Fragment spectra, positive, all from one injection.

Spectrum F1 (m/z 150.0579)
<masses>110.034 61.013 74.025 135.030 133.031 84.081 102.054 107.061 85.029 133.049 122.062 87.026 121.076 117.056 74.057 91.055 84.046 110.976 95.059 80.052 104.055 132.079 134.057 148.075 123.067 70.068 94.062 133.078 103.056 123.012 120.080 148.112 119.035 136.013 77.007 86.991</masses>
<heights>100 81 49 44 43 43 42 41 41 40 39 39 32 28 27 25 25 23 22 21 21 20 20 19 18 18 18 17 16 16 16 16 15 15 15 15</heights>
Best ion formula, uncertain: C5H12NO2S+. Retention time: 0.3 min.

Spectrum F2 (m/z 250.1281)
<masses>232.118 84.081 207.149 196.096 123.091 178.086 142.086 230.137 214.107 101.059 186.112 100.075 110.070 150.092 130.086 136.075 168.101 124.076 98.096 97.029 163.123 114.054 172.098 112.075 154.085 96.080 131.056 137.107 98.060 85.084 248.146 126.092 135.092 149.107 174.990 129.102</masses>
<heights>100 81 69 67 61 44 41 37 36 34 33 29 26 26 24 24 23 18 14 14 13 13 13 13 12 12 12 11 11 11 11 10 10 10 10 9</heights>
<ion>"C10H18NO5+ (loss of H2O)" "C5H10N+ (loss of C5H10O6)" "" "C10H14NO3+ (loss of 3 H2O)" "" "C10H12NO2+ (loss of H8O4)" "C7H12NO2+ (loss of C3H8O4)" "" "C10H16NO4+ (loss of 2 H2O)" "C5H9O2+ (loss of C5H11NO4)" "C9H16NO3+ (loss of CH2O2 + H2O)" "C5H10NO+ (loss of C5H10O5)" "" "C9H12NO+ (loss of CH8O5)" "C6H12NO2+ (loss of C4H8O4)" "C8H10NO+ (loss of C2H10O5)" "C9H14NO2+ (loss of CH6O4)" "C7H10NO+ (loss of C3H10O5)" "C6H12N+ (loss of C4H8O6)" "C5H5O2+ (loss of C5H15NO4)" "" "C5H8NO2+ (loss of C5H12O4)" "C8H14NO3+ (loss of C2H6O3)" "C6H10NO+ (loss of C4H10O5)" "C8H12NO2+ (loss of C2H8O4)" "C6H10N+ (loss of C4H10O6)" "" "" "C5H8NO+ (loss of C5H12O5)" "" "" "C7H12NO+ (loss of C3H8O5)" "" "" "" ""</ion>
Best ion formula, uncertain: C10H20NO6+. Retention time: 0.4 min.

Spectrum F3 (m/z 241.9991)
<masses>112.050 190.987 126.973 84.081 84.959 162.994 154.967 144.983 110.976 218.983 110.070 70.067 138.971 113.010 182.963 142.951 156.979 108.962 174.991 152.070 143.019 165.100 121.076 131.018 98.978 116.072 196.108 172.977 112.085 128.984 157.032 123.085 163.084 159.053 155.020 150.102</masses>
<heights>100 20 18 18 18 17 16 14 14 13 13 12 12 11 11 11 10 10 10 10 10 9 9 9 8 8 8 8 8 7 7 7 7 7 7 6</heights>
Likely inorganic or metal-containing ion. This scan alone may not settle the call. Retention time: 0.3 min.

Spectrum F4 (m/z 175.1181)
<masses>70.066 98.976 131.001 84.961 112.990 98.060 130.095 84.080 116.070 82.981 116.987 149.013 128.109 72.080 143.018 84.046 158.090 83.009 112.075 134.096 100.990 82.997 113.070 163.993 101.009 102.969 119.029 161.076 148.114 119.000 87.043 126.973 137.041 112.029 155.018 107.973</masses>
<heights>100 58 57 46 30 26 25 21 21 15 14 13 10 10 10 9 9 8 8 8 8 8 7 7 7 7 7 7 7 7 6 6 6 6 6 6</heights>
Tentatively Arginine, NC(N)=NCCCC(N)C(=O)O (C6H14N4O2, [M+H]+). Some main peaks are unassigned, so the spectrum may be mixed. Retention time: 0.3 min.

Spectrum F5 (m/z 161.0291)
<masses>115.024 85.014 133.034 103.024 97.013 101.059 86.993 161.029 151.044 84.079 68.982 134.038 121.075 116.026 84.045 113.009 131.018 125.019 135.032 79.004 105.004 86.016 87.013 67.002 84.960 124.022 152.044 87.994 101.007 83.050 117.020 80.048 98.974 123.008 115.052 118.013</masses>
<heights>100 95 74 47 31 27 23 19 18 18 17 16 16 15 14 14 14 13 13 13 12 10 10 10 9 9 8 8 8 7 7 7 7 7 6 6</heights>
Precursor loses CO to 133.034, CH2O to 131.018, CH2O2 to 115.024, CH2O2 + H2O to 97.013. Formula: undetermined. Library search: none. Retention time: 0.3 min.

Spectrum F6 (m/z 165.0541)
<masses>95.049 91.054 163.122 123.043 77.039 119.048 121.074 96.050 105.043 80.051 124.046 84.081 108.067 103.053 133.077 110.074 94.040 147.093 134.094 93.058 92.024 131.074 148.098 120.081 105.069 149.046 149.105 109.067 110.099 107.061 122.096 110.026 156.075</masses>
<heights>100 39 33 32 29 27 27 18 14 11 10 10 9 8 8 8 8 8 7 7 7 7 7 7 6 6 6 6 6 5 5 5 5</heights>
Precursor loses C2H2O to 123.043, CH2O2 to 119.048, C2H2O3 to 91.054. Small ions: 77.039 C6H5+. Formula: undetermined. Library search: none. Retention time: 0.4 min.

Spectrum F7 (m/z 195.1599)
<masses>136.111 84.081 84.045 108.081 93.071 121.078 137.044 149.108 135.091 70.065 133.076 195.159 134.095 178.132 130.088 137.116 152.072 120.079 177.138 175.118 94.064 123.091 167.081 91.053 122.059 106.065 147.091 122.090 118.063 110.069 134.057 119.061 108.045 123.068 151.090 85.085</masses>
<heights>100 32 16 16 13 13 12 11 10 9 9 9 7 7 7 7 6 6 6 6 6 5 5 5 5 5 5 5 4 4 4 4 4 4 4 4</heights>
<ion>"C9H14N+ (loss of CH5N3)" "C5H10N+ (loss of C5H9N3)" "" "C7H10N+ (loss of C3H9N3)" "C7H9+ (loss of C3H10N4)" "" "" "C9H13N2+ (loss of CH6N2)" "C8H11N2+ (loss of C2H8N2)" "C4H8N+ (loss of C6H11N3)" "" "C10H19N4+ (precursor)" "C9H12N+ (loss of CH7N3)" "C10H16N3+ (loss of NH3)" "" "" "" "C8H10N+ (loss of C2H9N3)" "" "" "C6H8N+ (loss of C4H11N3)" "C7H11N2+ (loss of C3H8N2)" "" "C7H7+ (loss of C3H12N4)" "" "C7H8N+ (loss of C3H11N3)" "" "" "" "" "" "" "" "" "" ""</ion>
Best ion formula, uncertain: C10H19N4+. Retention time: 0.4 min.

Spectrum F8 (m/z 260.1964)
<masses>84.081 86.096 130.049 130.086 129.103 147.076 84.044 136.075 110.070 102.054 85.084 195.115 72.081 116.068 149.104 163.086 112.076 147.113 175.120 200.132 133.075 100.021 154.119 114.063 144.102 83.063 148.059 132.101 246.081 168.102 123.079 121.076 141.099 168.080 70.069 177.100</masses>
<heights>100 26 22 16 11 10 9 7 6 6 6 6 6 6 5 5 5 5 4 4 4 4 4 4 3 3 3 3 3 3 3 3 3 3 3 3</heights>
<ion>"C5H10N+ (loss of C7H16N2O3)" "C5H12N+ (loss of C7H14N2O3)" "C5H8NO3+ (loss of C7H18N2)" "C6H12NO2+ (loss of C6H14N2O)" "C6H13N2O+ (loss of C6H13NO2)" "C5H11N2O3+ (loss of C7H15N)" "C4H6NO+ (loss of C8H20N2O2)" "C8H10NO+ (loss of C4H16N2O2)" "C5H8N3+ (loss of C7H18O3)" "C4H8NO2+ (loss of C8H18N2O)" "" "" "C4H10N+ (loss of C8H16N2O3)" "" "" "" "C6H10NO+ (loss of C6H16N2O2)" "C6H15N2O2+ (loss of C6H11NO)" "" "" "" "" "" "" "" "" "" "" "" "" "" "" "" "" "" ""</ion>
[M+H]+ of C12H25N3O3; a weak lead is H-Lys-Leu-OH, CC(C)CC(NC(=O)C(N)CCCCN)C(=O)O or something close to it. Retention time: 0.4 min.
Structure candidates for C12H25N3O3 [M+H]+, most likely first: Lysyl-Isoleucine, CCC(C)C(NC(=O)C(N)CCCCN)C(=O)O (9%); isoleucyl-lysine, CCC(C)C(N)C(=O)NC(CCCCN)C(=O)O (5%); H-Lys-Leu-OH, CC(C)CC(NC(=O)C(N)CCCCN)C(=O)O (5%); 6-amino-2-(2-aminohexanoylamino)hexanoic acid, CCCCC(N)C(=O)NC(CCCCN)C(=O)O (3%); not listed (78%)

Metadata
Organism: Mus musculus
Acquired on: maXis
Preparation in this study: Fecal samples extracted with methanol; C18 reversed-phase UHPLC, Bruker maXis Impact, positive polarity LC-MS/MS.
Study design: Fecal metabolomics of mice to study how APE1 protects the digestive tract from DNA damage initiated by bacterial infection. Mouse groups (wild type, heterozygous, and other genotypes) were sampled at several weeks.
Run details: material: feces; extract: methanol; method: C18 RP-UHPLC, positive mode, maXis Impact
Study: SEED Mouse Fecal
